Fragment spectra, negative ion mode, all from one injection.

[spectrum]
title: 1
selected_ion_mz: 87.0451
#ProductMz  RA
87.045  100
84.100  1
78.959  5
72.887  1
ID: Ion formula C4H7O2-; adduct and structure open. Retention 20.4 min. CE 40.

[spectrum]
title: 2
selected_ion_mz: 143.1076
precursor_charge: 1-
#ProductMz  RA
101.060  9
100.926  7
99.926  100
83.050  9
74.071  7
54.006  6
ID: Likely formula C8H16O2 ([M-H]-, ion C8H15O2-). Much of the strong signal is not assigned to this ion. Retention 20.4 min. CE 40.

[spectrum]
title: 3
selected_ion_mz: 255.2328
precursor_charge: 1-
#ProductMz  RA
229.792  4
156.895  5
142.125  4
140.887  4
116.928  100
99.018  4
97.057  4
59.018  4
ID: Best ion formula, uncertain: C16H31O2-. Much of the strong signal is not assigned to this ion. Retention 20.4 min. CE 40.

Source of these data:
Acquired on: Thermo Q Exactive HF-X Orbitrap
Method: data-dependent MS/MS, negative mode
Run type: pooled QC
Run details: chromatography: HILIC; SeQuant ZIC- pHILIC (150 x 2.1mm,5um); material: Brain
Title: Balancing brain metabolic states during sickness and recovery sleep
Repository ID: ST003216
